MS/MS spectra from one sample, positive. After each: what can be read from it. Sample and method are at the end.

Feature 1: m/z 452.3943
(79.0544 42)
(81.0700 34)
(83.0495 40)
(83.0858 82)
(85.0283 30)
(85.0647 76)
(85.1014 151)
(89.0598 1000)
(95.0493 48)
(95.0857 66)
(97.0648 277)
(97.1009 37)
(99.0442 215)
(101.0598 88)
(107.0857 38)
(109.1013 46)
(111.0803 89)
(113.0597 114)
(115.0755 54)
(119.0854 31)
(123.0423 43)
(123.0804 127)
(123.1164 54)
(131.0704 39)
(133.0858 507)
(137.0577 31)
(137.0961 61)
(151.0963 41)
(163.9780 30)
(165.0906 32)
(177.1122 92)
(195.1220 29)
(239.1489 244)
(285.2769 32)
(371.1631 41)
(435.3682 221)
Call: Ion C24H54NO6+, likely [M+NH4]+ of C24H50O6; structure open. (p = 0.74). It comes off at 11.4 min.
Peak assignments: 79.0544 C6H7+; 83.0495 C5H7O+; 83.0858 C6H11+; 85.0647 C5H9O+; 85.1014 C6H13+; 95.0493 C6H7O+; 95.0857 C7H11+; 97.0648 C6H9O+; 99.0442 C5H7O2+; 101.0598 C5H9O2+; 109.1013 C8H13+; 111.0803 C7H11O+; 113.0597 C6H9O2+; 115.0755 C6H11O2+; 123.0804 C8H11O+; 123.1164 C9H15+; 137.0961 C9H13O+; 151.0963 C6H15O4+; 239.1489 C10H23O6+; 435.3682 C24H51O6+ (NH3 lost)
Candidates for C24H50O6 [M+NH4]+, with the chance of each: CCCCCCCCCCCCCCOCCOCCOCCOCCOCCO, p=0.31; not listed, p=0.69

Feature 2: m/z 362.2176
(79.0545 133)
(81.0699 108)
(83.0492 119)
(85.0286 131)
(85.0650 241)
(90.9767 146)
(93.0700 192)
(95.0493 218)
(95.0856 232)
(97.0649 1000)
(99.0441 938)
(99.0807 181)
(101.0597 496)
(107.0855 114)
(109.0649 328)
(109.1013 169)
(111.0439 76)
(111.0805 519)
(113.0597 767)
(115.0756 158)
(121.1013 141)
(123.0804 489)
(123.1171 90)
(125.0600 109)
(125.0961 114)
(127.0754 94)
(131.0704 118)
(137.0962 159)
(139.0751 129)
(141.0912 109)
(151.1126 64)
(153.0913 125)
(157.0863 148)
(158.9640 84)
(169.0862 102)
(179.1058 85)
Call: Ion C17H32NO7+, likely [M+NH4]+ of C17H28O7; structure open. (p = 0.84). It comes off at 11.3 min.
Peak assignments: 79.0545 C6H7+; 81.0699 C6H9+; 83.0492 C5H7O+; 85.0286 C4H5O2+; 85.0650 C5H9O+; 93.0700 C7H9+; 95.0493 C6H7O+; 95.0856 C7H11+; 97.0649 C6H9O+; 99.0441 C5H7O2+; 99.0807 C6H11O+; 101.0597 C5H9O2+; 107.0855 C8H11+; 109.0649 C7H9O+; 109.1013 C8H13+; 111.0439 C6H7O2+; 111.0805 C7H11O+; 113.0597 C6H9O2+; 115.0756 C6H11O2+; 121.1013 C9H13+; 123.0804 C8H11O+; 123.1171 C9H15+; 125.0600 C7H9O2+; 125.0961 C8H13O+; 127.0754 C7H11O2+; 131.0704 C6H11O3+; 137.0962 C9H13O+; 139.0751 C8H11O2+; 141.0912 C8H13O2+; 151.1126 C10H15O+; 153.0913 C9H13O2+; 157.0863 C8H13O3+; 169.0862 C9H13O3+; 179.1058 C11H15O2+

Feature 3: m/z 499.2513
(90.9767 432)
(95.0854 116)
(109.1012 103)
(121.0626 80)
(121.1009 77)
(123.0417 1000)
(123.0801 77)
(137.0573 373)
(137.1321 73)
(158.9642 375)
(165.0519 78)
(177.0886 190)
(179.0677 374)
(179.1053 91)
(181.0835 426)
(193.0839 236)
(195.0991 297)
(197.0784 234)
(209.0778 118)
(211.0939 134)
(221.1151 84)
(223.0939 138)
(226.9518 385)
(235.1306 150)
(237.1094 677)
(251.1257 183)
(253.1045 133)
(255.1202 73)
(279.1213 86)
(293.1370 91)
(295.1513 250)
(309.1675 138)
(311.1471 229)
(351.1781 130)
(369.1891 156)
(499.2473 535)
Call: By mass alone: 137.1321 C10H17+, 123.0801 C8H11O+, 121.1009 C9H13+, 109.1012 C8H13+, 95.0854 C7H11+. No formula scored well. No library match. It comes off at 11.4 min.

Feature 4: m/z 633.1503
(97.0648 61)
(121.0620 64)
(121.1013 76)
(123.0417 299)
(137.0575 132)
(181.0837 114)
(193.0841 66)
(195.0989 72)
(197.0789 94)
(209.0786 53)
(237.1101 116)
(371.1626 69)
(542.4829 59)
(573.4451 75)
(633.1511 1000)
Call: By mass alone: 121.1013 C9H13+, 97.0648 C6H9O+. Tentative formulas, best first: C32H31ClNaO10+ (88% of fragment height). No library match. It comes off at 11.5 min.

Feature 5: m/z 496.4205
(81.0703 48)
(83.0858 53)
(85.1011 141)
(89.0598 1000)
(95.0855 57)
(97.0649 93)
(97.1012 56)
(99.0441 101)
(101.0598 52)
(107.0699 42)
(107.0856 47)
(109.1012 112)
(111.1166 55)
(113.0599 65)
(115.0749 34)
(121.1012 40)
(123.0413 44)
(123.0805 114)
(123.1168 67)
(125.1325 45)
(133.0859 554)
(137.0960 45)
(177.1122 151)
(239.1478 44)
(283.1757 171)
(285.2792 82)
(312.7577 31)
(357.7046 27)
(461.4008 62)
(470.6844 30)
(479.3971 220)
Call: Tentatively 3,6,9,12,15,18-Hexaoxadotriacontan-1-ol, CCCCCCCCCCCCCCOCCOCCOCCOCCOCCOCCO or a related isomer (C26H54O7, [M+NH4]+). Class: Organooxygen compounds. (p = 0.56). It comes off at 11.3 min.
Peak assignments: 81.0703 C6H9+; 83.0858 C6H11+; 85.1011 C6H13+; 95.0855 C7H11+; 97.0649 C6H9O+; 97.1012 C7H13+; 99.0441 C5H7O2+; 101.0598 C5H9O2+; 107.0699 C4H11O3+; 107.0856 C8H11+; 109.1012 C8H13+; 111.1166 C8H15+; 113.0599 C6H9O2+; 123.0805 C8H11O+; 123.1168 C9H15+; 125.1325 C9H17+; 137.0960 C9H13O+; 283.1757 C12H27O7+
Candidates for C26H54O7 [M+NH4]+, with the chance of each: 3,6,9,12,15,18-Hexaoxadotriacontan-1-ol, CCCCCCCCCCCCCCOCCOCCOCCOCCOCCOCCO, p=0.56; not listed, p=0.44

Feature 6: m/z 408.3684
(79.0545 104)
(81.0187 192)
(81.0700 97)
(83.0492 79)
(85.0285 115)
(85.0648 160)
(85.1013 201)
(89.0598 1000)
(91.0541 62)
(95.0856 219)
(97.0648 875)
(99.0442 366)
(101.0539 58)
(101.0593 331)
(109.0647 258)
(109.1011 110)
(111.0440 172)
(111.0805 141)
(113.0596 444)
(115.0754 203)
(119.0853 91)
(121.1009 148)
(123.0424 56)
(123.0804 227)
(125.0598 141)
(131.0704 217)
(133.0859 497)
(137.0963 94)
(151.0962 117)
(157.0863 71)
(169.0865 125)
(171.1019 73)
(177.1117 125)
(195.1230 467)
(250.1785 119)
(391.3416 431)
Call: Best ion formula, uncertain: C22H50NO5+. (p = 0.58). It comes off at 11.4 min.
Peak assignments: 79.0545 C6H7+; 81.0187 CH5O4+; 81.0700 C6H9+; 83.0492 C5H7O+; 85.0285 C4H5O2+; 85.0648 C5H9O+; 85.1013 C6H13+; 91.0541 C7H7+; 95.0856 C7H11+; 97.0648 C6H9O+; 99.0442 C5H7O2+; 101.0593 C5H9O2+; 109.0647 C7H9O+; 109.1011 C8H13+; 111.0440 C6H7O2+; 111.0805 C7H11O+; 113.0596 C6H9O2+; 115.0754 C6H11O2+; 119.0853 C9H11+; 121.1009 C9H13+; 123.0804 C8H11O+; 125.0598 C7H9O2+; 131.0704 C6H11O3+; 137.0963 C9H13O+; 151.0962 C6H15O4+; 157.0863 C8H13O3+; 171.1019 C9H15O3+; 195.1230 C8H19O5+; 391.3416 C22H47O5+ (NH3 lost)
Candidates for C22H46O5 [M+NH4]+, with the chance of each: 2-[2-[2-(2-tetradecoxyethoxy)ethoxy]ethoxy]ethanol, CCCCCCCCCCCCCCOCCOCCOCCOCCO, p=0.37; not listed, p=0.63

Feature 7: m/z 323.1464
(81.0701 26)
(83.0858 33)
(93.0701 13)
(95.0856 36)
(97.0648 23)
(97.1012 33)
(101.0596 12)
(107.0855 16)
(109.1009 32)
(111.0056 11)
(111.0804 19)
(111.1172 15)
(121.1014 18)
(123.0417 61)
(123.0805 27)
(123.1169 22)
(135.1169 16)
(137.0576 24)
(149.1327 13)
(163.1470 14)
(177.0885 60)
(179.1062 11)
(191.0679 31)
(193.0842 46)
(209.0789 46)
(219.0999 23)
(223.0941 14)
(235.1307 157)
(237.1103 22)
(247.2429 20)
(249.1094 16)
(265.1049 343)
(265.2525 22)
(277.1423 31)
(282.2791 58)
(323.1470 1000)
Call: Ion C15H24NaO6+, likely [M+Na]+ of C15H24O6; structure open. (p = 0.85). It comes off at 11.2 min.
Peak assignments: 81.0701 C6H9+; 83.0858 C6H11+; 95.0856 C7H11+; 97.0648 C6H9O+; 97.1012 C7H13+; 107.0855 C8H11+; 109.1009 C8H13+; 111.0804 C7H11O+; 111.1172 C8H15+; 121.1014 C9H13+; 123.0417 C5H8NaO2+; 123.0805 C8H11O+; 123.1169 C9H15+; 135.1169 C10H15+; 137.0576 C6H10NaO2+; 177.0885 C9H14NaO2+; 191.0679 C9H12NaO3+; 193.0842 C9H14NaO3+; 209.0789 C9H14NaO4+; 219.0999 C11H16NaO3+; 235.1307 C12H20NaO3+ (C3H4O3 lost); 237.1103 C11H18NaO4+ (C4H6O2 lost); 249.1094 C12H18NaO4+ (C3H6O2 lost); 265.1049 C12H18NaO5+ (C3H6O lost); 323.1470 C15H24NaO6+ (precursor)

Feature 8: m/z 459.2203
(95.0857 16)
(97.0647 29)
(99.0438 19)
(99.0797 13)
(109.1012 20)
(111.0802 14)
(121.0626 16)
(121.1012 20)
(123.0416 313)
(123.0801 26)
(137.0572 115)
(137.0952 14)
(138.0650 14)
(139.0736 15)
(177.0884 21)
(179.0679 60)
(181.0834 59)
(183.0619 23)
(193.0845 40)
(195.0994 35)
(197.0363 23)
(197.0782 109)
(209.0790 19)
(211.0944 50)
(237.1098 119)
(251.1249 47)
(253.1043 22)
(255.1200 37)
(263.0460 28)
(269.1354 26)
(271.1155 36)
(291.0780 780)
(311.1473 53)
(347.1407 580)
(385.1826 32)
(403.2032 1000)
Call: Best ion formula, uncertain: C20H36NaO10+. Some main peaks are unassigned, so the spectrum may be mixed. It comes off at 11.3 min.

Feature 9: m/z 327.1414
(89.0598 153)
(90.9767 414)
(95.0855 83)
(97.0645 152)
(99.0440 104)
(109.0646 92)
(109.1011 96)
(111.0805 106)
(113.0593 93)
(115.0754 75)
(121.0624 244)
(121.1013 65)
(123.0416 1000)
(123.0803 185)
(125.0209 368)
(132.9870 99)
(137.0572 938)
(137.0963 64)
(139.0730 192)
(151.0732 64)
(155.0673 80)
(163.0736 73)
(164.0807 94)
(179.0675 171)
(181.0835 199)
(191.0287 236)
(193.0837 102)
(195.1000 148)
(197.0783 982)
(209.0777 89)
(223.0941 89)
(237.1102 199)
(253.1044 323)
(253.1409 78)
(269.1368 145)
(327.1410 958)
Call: Ion C14H24NaO7+, likely [M+Na]+ of C14H24O7; structure open. (p = 0.86). It comes off at 11.4 min.
Peak assignments: 89.0598 C4H9O2+; 95.0855 C7H11+; 97.0645 C6H9O+; 99.0440 C5H7O2+; 109.0646 C7H9O+; 109.1011 C8H13+; 111.0805 C7H11O+; 113.0593 C6H9O2+; 115.0754 C6H11O2+; 121.0624 C6H10NaO+; 121.1013 C9H13+; 123.0416 C5H8NaO2+; 123.0803 C8H11O+; 125.0209 C4H6NaO3+; 137.0572 C6H10NaO2+; 137.0963 C9H13O+; 139.0730 C6H12NaO2+; 151.0732 C7H12NaO2+; 155.0673 C6H12NaO3+; 163.0736 C8H12NaO2+; 179.0675 C8H12NaO3+; 181.0835 C8H14NaO3+; 193.0837 C9H14NaO3+; 195.1000 C9H16NaO3+; 197.0783 C8H14NaO4+; 209.0777 C9H14NaO4+; 223.0941 C10H16NaO4+; 237.1102 C11H18NaO4+ (C3H6O3 lost); 253.1044 C11H18NaO5+ (C3H6O2 lost); 253.1409 C12H22NaO4+ (C2H2O3 lost); 269.1368 C12H22NaO5+ (C2H2O2 lost); 327.1410 C14H24NaO7+ (precursor)

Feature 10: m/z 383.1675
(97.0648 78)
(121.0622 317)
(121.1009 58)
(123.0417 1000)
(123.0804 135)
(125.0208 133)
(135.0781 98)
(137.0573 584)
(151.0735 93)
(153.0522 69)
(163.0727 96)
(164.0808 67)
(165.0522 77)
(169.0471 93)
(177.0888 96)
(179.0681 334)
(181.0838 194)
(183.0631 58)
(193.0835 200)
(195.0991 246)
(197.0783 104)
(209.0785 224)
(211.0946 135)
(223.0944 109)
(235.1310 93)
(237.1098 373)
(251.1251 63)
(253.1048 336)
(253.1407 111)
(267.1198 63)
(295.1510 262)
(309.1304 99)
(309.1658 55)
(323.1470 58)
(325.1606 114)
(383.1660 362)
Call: Ion C17H28NaO8+, likely [M+Na]+ of C17H28O8; structure open. (p = 0.84). It comes off at 11.4 min.
Peak assignments: 97.0648 C6H9O+; 121.0622 C6H10NaO+; 121.1009 C9H13+; 123.0417 C5H8NaO2+; 123.0804 C8H11O+; 125.0208 C4H6NaO3+; 135.0781 C7H12NaO+; 137.0573 C6H10NaO2+; 151.0735 C7H12NaO2+; 153.0522 C6H10NaO3+; 163.0727 C8H12NaO2+; 165.0522 C7H10NaO3+; 169.0471 C6H10NaO4+; 177.0888 C9H14NaO2+; 179.0681 C8H12NaO3+; 181.0838 C8H14NaO3+; 183.0631 C7H12NaO4+; 193.0835 C9H14NaO3+; 195.0991 C9H16NaO3+; 197.0783 C8H14NaO4+; 209.0785 C9H14NaO4+; 211.0946 C9H16NaO4+; 223.0944 C10H16NaO4+; 235.1310 C12H20NaO3+; 237.1098 C11H18NaO4+; 251.1251 C12H20NaO4+; 253.1048 C11H18NaO5+; 253.1407 C12H22NaO4+; 267.1198 C12H20NaO5+; 295.1510 C14H24NaO5+ (C3H4O3 lost); 309.1304 C14H22NaO6+ (C3H6O2 lost); 323.1470 C15H24NaO6+ (C2H4O2 lost); 383.1660 C17H28NaO8+ (precursor)

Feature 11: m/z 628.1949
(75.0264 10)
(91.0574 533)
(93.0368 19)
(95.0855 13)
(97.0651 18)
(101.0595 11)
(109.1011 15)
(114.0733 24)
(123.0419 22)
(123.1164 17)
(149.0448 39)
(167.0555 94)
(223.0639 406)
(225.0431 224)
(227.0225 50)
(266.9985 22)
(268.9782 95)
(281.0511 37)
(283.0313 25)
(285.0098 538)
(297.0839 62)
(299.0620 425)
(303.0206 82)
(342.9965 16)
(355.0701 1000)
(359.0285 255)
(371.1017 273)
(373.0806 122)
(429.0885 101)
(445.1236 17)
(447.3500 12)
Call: Reads as siloxane background ion. (p = 0.95). It comes off at 11.5 min.

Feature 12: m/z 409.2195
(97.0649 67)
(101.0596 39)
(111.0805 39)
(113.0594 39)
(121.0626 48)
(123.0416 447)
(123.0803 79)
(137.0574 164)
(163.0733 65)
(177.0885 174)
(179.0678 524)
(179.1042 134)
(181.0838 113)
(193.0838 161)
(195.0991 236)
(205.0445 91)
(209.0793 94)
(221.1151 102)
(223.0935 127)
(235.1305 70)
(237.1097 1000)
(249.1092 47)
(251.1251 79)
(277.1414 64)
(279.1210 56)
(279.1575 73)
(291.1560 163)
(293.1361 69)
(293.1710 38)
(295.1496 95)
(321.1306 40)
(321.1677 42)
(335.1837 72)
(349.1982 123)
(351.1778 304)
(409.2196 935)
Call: Ion C20H34NaO7+, likely [M+Na]+ of C20H34O7; structure open. (p = 0.90). It comes off at 11.8 min.
Peak assignments: 97.0649 C6H9O+; 121.0626 C6H10NaO+; 123.0416 C5H8NaO2+; 123.0803 C8H11O+; 137.0574 C6H10NaO2+; 163.0733 C8H12NaO2+; 177.0885 C9H14NaO2+; 179.0678 C8H12NaO3+; 179.1042 C9H16NaO2+; 181.0838 C8H14NaO3+; 193.0838 C9H14NaO3+; 195.0991 C9H16NaO3+; 209.0793 C9H14NaO4+; 221.1151 C11H18NaO3+; 223.0935 C10H16NaO4+; 235.1305 C12H20NaO3+; 237.1097 C11H18NaO4+; 249.1092 C12H18NaO4+; 251.1251 C12H20NaO4+; 277.1414 C14H22NaO4+; 279.1210 C13H20NaO5+; 279.1575 C14H24NaO4+; 291.1560 C15H24NaO4+; 293.1361 C14H22NaO5+; 321.1677 C16H26NaO5+ (C4H8O2 lost); 335.1837 C17H28NaO5+ (C3H6O2 lost); 349.1982 C18H30NaO5+ (C2H4O2 lost); 351.1778 C17H28NaO6+ (C3H6O lost); 409.2196 C20H34NaO7+ (precursor)

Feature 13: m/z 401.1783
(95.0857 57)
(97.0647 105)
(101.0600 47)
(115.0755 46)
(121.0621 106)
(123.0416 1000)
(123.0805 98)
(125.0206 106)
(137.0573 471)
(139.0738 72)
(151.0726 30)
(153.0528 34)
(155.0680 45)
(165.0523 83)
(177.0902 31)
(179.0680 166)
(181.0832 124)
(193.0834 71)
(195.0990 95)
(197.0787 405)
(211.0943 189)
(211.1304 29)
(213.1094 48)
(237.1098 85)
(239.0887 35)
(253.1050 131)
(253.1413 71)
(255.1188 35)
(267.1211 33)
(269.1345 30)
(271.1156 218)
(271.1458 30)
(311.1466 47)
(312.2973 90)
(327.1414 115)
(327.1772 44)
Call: Ion C17H30NaO9+, likely [M+Na]+ of C17H30O9; structure open. (p = 0.88). It comes off at 11.6 min.
Peak assignments: 95.0857 C7H11+; 97.0647 C6H9O+; 101.0600 C5H9O2+; 115.0755 C6H11O2+; 121.0621 C6H10NaO+; 123.0416 C5H8NaO2+; 123.0805 C8H11O+; 125.0206 C4H6NaO3+; 137.0573 C6H10NaO2+; 139.0738 C6H12NaO2+; 155.0680 C6H12NaO3+; 165.0523 C7H10NaO3+; 179.0680 C8H12NaO3+; 181.0832 C8H14NaO3+; 193.0834 C9H14NaO3+; 195.0990 C9H16NaO3+; 197.0787 C8H14NaO4+; 211.0943 C9H16NaO4+; 213.1094 C9H18NaO4+; 237.1098 C11H18NaO4+; 253.1050 C11H18NaO5+; 253.1413 C12H22NaO4+; 271.1156 C11H20NaO6+; 311.1466 C14H24NaO6+ (C3H6O3 lost); 327.1414 C14H24NaO7+ (C3H6O2 lost); 327.1772 C15H28NaO6+ (C2H2O3 lost)

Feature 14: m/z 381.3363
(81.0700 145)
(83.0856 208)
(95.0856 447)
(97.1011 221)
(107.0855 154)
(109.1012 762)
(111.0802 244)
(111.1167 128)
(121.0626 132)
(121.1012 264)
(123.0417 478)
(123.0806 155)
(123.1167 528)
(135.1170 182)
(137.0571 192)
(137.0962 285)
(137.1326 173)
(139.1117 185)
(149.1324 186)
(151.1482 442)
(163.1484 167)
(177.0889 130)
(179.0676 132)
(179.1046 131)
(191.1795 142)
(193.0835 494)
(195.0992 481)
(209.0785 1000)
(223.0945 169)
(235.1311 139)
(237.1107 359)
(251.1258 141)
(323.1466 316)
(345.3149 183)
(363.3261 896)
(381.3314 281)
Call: Composition C24H45O3+; not identified further. (p = 0.98). It comes off at 11.2 min.
Peak assignments: 81.0700 C6H9+; 83.0856 C6H11+; 95.0856 C7H11+; 97.1011 C7H13+; 107.0855 C8H11+; 109.1012 C8H13+; 111.0802 C7H11O+; 111.1167 C8H15+; 121.1012 C9H13+; 123.0806 C8H11O+; 123.1167 C9H15+; 135.1170 C10H15+; 137.0962 C9H13O+; 137.1326 C10H17+; 139.1117 C9H15O+; 149.1324 C11H17+; 151.1482 C11H19+; 163.1484 C12H19+; 191.1795 C14H23+; 345.3149 C24H41O+ (2 H2O lost); 363.3261 C24H43O2+ (H2O lost)

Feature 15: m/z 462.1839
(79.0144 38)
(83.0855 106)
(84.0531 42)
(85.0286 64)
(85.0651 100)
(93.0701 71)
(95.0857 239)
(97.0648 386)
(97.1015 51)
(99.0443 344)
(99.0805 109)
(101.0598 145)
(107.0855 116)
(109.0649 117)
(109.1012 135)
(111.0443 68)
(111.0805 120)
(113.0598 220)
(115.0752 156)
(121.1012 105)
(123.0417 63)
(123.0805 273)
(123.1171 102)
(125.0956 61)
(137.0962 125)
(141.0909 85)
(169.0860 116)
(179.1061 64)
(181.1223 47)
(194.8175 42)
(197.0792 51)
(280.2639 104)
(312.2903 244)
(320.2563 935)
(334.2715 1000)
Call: By mass alone: 169.0860 C9H13O3+, 141.0909 C8H13O2+, 137.0962 C9H13O+, 125.0956 C8H13O+, 123.1171 C9H15+, 123.0805 C8H11O+, 121.1012 C9H13+, 115.0752 C6H11O2+, 113.0598 C6H9O2+, 111.0805 C7H11O+, 111.0443 C6H7O2+, 109.1012 C8H13+, 109.0649 C7H9O+, 107.0855 C8H11+, 101.0598 C5H9O2+, 99.0805 C6H11O+, 99.0443 C5H7O2+, 97.1015 C7H13+, 97.0648 C6H9O+, 95.0857 C7H11+, 93.0701 C7H9+, 85.0651 C5H9O+, 85.0286 C4H5O2+, 83.0855 C6H11+. No formula scored well. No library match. It comes off at 11.2 min.

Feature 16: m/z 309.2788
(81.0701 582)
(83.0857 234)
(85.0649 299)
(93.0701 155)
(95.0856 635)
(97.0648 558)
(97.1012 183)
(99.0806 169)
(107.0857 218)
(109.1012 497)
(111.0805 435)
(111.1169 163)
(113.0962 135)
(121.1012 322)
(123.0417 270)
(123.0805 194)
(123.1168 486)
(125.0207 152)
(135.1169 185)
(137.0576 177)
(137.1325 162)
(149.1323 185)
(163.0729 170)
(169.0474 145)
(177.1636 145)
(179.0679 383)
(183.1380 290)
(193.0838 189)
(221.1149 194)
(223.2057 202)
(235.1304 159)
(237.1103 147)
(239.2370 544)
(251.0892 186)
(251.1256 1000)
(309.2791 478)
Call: Composition C20H37O2+; not identified further. (p = 1.00). It comes off at 11.5 min.
Peak assignments: 81.0701 C6H9+; 83.0857 C6H11+; 85.0649 C5H9O+; 93.0701 C7H9+; 95.0856 C7H11+; 97.0648 C6H9O+; 97.1012 C7H13+; 99.0806 C6H11O+; 107.0857 C8H11+; 109.1012 C8H13+; 111.0805 C7H11O+; 111.1169 C8H15+; 113.0962 C7H13O+; 121.1012 C9H13+; 123.0805 C8H11O+; 123.1168 C9H15+; 135.1169 C10H15+; 137.1325 C10H17+; 149.1323 C11H17+; 177.1636 C13H21+; 183.1380 C11H19O2+; 223.2057 C15H27O+ (C5H10O lost); 239.2370 C16H31O+ (C4H6O lost); 309.2791 C20H37O2+ (precursor)

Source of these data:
Source given for the study: environmental samples
Acquired on: Q Exactive
Study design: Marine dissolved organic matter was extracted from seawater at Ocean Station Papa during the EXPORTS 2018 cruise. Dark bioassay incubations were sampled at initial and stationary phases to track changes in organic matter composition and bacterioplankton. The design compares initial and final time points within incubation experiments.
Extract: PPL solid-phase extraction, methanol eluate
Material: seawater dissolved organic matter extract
Setting: dark incubation experiment
Title: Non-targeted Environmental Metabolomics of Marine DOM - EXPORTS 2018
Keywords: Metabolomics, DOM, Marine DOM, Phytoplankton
